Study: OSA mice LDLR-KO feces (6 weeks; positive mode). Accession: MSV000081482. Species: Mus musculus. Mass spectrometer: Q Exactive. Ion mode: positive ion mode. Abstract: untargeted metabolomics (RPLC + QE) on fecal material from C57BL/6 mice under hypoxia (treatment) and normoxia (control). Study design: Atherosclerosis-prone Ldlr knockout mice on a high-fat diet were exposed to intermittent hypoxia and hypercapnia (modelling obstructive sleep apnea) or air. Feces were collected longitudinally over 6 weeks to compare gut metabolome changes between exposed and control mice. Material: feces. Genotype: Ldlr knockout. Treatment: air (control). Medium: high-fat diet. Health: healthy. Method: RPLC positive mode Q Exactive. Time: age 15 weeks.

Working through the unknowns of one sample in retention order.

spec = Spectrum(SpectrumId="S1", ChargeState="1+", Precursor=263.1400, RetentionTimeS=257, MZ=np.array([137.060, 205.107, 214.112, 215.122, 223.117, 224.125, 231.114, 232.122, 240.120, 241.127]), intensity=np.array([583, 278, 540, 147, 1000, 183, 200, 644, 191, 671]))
Precursor loses CH4O to 231.114. Formula: undetermined. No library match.

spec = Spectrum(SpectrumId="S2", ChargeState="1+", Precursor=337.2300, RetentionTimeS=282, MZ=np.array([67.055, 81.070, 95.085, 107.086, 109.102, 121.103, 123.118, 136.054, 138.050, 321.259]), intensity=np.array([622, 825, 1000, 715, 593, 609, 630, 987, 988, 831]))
Fragments with one fitting formula: 107.086 C8H11+, 95.085 C7H11+, 81.070 C6H9+, 67.055 C5H7+. Formula: undetermined. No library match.

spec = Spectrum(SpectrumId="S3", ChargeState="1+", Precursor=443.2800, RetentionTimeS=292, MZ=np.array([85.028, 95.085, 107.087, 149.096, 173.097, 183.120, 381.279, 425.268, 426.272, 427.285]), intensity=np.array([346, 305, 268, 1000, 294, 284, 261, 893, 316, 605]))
Precursor loses H2O to 425.268. Fragments with one fitting formula: 107.087 C8H11+, 95.085 C7H11+, 85.028 C4H5O2+. Formula: undetermined. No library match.

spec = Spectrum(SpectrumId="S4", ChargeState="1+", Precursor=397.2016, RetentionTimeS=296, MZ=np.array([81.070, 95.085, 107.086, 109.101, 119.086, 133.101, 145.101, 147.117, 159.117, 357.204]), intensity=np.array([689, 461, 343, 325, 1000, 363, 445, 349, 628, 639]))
Fragments with one fitting formula: 159.117 C12H15+, 147.117 C11H15+, 145.101 C11H13+, 133.101 C10H13+, 119.086 C9H11+, 107.086 C8H11+, 95.085 C7H11+, 81.070 C6H9+. Formula: undetermined. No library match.

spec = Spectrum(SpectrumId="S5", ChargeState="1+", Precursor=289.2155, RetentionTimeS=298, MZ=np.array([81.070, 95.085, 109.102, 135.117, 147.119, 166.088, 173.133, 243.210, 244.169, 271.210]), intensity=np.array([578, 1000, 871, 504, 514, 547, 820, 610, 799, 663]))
Precursor loses CH2O2 to 243.210. Fragments with one fitting formula: 173.133 C13H17+, 135.117 C10H15+, 95.085 C7H11+, 81.070 C6H9+. Formula: undetermined. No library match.

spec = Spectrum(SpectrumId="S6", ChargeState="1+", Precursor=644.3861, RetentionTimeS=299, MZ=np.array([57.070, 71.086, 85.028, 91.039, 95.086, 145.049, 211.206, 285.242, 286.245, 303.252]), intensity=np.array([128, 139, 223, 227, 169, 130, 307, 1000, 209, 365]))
Main product ions: 303.252 C17H35O4+, 285.242 C17H33O3+, 211.206 C14H27O+. Best ion formula, uncertain: C29H58NO14+.

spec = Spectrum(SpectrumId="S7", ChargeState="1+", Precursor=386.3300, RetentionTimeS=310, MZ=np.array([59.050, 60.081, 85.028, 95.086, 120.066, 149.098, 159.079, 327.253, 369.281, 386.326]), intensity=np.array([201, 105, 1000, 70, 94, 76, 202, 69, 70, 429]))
Fragments with one fitting formula: 120.066 C4H10NO3+, 95.086 C7H11+, 85.028 C4H5O2+, 60.081 C3H10N+, 59.050 C3H7O+. Formula: undetermined. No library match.

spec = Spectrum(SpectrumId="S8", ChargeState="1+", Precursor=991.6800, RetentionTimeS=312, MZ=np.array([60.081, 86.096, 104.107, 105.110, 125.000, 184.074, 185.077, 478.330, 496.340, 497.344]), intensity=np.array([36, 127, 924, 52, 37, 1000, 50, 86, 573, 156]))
Fragments with one fitting formula: 104.107 C5H14NO+, 86.096 C5H12N+. Formula: undetermined. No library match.

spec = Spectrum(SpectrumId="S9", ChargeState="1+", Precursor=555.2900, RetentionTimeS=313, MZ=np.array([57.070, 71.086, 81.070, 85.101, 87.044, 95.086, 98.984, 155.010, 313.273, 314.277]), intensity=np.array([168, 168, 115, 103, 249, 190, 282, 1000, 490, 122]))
Probably LPI 16:0, C25H49O12P, as [M+H-H2O]+. A better scan would help confirm this.

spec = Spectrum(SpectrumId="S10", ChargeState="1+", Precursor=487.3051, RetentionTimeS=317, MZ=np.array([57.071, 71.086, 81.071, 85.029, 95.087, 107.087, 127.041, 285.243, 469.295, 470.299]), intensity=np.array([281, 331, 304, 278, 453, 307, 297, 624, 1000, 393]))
Precursor loses H2O to 469.295. Assigned ions: 469.295 C29H41O5+, 285.243 C17H33O3+, 85.029 C4H5O2+, 81.071 C6H9+, 71.086 C5H11+, 57.071 C4H9+. Best ion formula, uncertain: C29H43O6+.

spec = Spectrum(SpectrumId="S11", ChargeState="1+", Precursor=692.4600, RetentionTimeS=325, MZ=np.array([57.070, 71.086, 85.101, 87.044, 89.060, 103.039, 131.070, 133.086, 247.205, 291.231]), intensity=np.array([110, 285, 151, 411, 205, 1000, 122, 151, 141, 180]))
Assigned ions: 103.039 C4H7O3+, 87.044 C4H7O2+, 71.086 C5H11+. [M+NH4]+ of C35H62O12; a weak lead is CCCCCCCCCc1ccc(OCCOCCOCCOCCOCCOCCOCCOCCOCCOCC(=O)O)cc1 or something close to it.
Chance of each structure for C35H62O12 [M+NH4]+: 42% CCCCCCCCCc1ccc(OCCOCCOCCOCCOCCOCCOCCOCCOCCOCC(=O)O)cc1; 6% CCC(C)CCC(CC)c1ccc(OCCOCCOCCOCCOCCOCCOCCOCCOCCOCC(=O)O)cc1; 52% not listed

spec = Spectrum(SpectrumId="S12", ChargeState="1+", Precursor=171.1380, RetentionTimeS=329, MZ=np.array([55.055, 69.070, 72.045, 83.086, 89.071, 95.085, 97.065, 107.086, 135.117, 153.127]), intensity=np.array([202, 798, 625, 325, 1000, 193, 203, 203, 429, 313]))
Precursor loses H2O to 153.127, 2 H2O to 135.117. Fragments with one fitting formula: 95.085 C7H11+, 83.086 C6H11+, 69.070 C5H9+, 55.055 C4H7+. Formula: undetermined. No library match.

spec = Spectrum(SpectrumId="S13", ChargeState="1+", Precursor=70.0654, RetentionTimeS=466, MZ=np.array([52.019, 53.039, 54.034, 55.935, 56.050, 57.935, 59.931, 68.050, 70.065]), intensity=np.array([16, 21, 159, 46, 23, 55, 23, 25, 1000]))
Precursor loses NH3 to 53.039. Peaks explained: 56.050 C3H6N+, 54.034 C3H4N+. C4H8N+; most likely C4H7N as [M+H]+. No structure assigned.
Chance of each structure for C4H7N [M+H]+: 13% Butyronitrile, CCCC#N; 6% Isobutyronitrile, CC(C)C#N; 5% Pyrroline, C1=CNCC1; 76% not listed

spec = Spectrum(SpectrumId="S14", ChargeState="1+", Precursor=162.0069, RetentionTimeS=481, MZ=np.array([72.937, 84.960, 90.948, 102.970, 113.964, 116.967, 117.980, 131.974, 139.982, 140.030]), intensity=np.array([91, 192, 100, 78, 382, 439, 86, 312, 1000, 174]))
Reads as inorganic or metal-containing ion.

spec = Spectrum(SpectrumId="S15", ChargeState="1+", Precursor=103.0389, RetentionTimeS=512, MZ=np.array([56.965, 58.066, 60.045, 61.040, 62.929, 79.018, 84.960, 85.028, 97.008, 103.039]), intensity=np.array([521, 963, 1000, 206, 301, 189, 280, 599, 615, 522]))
Precursor loses H2O to 85.028. C4H7O3+; most likely C4H6O3 as [M+H]+. No structure assigned. Some main peaks are unassigned, so the spectrum may be mixed.

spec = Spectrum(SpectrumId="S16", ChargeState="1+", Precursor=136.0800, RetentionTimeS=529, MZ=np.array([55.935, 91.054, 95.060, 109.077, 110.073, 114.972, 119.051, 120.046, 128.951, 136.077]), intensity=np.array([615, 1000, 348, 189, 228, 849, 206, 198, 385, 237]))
Formula: undetermined. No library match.

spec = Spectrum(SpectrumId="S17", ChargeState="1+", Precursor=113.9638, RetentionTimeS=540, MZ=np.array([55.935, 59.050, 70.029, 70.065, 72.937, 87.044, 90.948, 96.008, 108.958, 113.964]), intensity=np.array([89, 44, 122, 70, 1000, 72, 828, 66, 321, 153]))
Probably not a sample metabolite as such: iron adduct ion, FeC2H4NO+.
